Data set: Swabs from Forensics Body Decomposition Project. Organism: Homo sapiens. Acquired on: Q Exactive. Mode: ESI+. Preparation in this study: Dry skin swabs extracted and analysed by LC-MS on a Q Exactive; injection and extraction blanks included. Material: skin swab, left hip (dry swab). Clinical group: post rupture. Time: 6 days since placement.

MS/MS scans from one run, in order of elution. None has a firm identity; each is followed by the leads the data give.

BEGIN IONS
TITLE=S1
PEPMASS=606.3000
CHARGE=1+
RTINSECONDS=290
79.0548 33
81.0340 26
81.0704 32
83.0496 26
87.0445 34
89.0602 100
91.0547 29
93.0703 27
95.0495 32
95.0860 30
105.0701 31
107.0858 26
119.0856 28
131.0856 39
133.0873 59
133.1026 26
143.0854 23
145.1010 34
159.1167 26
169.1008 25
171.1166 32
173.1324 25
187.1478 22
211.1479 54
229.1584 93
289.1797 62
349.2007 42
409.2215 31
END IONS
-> Low-mass fragments fit 89.0602 C4H9O2+, 87.0445 C4H7O2+, 81.0704 C6H9+, 79.0548 C6H7+.

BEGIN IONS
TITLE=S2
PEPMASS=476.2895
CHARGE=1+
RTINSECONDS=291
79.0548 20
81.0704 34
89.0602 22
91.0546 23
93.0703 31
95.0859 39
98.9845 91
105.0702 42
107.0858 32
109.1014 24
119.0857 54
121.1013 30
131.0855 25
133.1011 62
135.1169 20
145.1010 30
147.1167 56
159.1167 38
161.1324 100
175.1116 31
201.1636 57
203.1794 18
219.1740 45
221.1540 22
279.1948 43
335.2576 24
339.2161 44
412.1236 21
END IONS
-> Low-mass fragments fit 89.0602 C4H9O2+, 81.0704 C6H9+, 79.0548 C6H7+.

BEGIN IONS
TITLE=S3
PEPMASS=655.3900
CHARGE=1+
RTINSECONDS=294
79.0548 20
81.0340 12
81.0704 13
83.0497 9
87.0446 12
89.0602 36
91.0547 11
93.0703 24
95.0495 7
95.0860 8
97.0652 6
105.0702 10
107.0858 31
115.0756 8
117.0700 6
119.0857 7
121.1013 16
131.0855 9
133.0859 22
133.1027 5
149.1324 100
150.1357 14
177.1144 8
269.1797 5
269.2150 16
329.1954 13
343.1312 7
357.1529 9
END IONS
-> Low-mass fragments fit 89.0602 C4H9O2+, 87.0446 C4H7O2+, 81.0704 C6H9+, 79.0548 C6H7+. Tentative formulas, best first: C31H59O14+, score 0.28.

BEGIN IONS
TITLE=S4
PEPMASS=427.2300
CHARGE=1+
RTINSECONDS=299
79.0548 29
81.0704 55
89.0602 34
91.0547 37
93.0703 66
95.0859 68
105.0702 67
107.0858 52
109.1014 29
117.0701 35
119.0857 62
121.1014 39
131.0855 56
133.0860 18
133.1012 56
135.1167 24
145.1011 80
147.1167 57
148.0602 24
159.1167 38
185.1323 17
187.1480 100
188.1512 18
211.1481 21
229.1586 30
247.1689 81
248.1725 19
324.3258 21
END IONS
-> Likely formula C22H34O8 ([M+H]+, ion C22H35O8+).
Peaks:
m/z 247.1689 C16H23O2+
m/z 229.1586 C16H21O+
m/z 211.1481 C16H19+
m/z 187.1480 C14H19+
m/z 185.1323 C14H17+
m/z 159.1167 C12H15+
m/z 147.1167 C11H15+
m/z 145.1011 C11H13+
m/z 135.1167 C10H15+
m/z 131.0855 C10H11+
m/z 121.1014 C9H13+
m/z 119.0857 C9H11+
m/z 117.0701 C9H9+
m/z 109.1014 C8H13+
m/z 107.0858 C8H11+
m/z 105.0702 C8H9+
m/z 95.0859 C7H11+
m/z 93.0703 C7H9+
m/z 91.0547 C7H7+
m/z 89.0602 C4H9O2+
m/z 81.0704 C6H9+
m/z 79.0548 C6H7+

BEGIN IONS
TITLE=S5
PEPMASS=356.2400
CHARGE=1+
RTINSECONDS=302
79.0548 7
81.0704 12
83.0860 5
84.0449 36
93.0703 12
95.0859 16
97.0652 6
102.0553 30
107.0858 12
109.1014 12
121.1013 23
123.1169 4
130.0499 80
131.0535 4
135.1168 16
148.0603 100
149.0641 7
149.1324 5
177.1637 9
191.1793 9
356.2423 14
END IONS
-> A weak lead: FA 14:1 amide of glutamic acid, C19H33NO5, [M+H]+.
Peaks:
m/z 356.2423 C19H34NO5+ (precursor)
m/z 191.1793 C14H23+
m/z 177.1637 C13H21+
m/z 149.1324 C11H17+
m/z 148.0603 C5H10NO4+
m/z 135.1168 C10H15+
m/z 130.0499 C5H8NO3+
m/z 123.1169 C9H15+
m/z 121.1013 C9H13+
m/z 109.1014 C8H13+
m/z 107.0858 C8H11+
m/z 102.0553 C4H8NO2+
m/z 97.0652 C6H9O+
m/z 95.0859 C7H11+
m/z 93.0703 C7H9+
m/z 84.0449 C4H6NO+
m/z 83.0860 C6H11+
m/z 81.0704 C6H9+
m/z 79.0548 C6H7+

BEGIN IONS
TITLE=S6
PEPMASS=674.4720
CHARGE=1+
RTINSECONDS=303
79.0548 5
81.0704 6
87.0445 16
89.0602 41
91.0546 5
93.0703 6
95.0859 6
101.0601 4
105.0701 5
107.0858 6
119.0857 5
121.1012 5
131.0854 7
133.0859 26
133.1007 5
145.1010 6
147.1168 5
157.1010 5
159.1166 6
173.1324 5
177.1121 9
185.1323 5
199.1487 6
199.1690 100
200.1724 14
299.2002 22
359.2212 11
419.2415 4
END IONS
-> Low-mass fragments fit 89.0602 C4H9O2+, 87.0445 C4H7O2+, 81.0704 C6H9+. Tentative formulas, best first: C36H69NO8P+, score 0.11.

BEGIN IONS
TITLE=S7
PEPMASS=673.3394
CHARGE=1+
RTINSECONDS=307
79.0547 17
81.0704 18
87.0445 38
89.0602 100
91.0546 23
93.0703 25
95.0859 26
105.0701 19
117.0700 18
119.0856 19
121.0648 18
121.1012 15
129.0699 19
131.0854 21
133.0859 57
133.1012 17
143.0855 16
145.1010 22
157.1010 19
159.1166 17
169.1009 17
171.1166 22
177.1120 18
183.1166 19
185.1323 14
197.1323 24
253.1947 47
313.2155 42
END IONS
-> Likely formula C33H52O14 ([M+H]+, ion C33H53O14+). A better scan would help confirm this.
Peaks:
m/z 313.2155 C21H29O2+
m/z 253.1947 C19H25+
m/z 197.1323 C15H17+
m/z 185.1323 C14H17+
m/z 183.1166 C14H15+
m/z 171.1166 C13H15+
m/z 169.1009 C13H13+
m/z 159.1166 C12H15+
m/z 157.1010 C12H13+
m/z 145.1010 C11H13+
m/z 143.0855 C11H11+
m/z 131.0854 C10H11+
m/z 129.0699 C10H9+
m/z 121.1012 C9H13+
m/z 121.0648 C8H9O+
m/z 119.0856 C9H11+
m/z 117.0700 C9H9+
m/z 105.0701 C8H9+
m/z 95.0859 C7H11+
m/z 93.0703 C7H9+
m/z 91.0546 C7H7+
m/z 89.0602 C4H9O2+
m/z 87.0445 C4H7O2+
m/z 81.0704 C6H9+
m/z 79.0547 C6H7+

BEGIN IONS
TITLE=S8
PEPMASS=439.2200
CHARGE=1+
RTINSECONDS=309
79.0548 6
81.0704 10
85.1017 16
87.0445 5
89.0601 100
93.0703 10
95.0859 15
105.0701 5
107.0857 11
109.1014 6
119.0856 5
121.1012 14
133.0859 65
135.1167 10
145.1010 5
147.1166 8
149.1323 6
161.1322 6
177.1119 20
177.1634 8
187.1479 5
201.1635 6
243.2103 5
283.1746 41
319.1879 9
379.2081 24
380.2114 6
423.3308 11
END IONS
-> Low-mass fragments fit 89.0601 C4H9O2+, 85.1017 C6H13+, 81.0704 C6H9+, 79.0548 C6H7+.
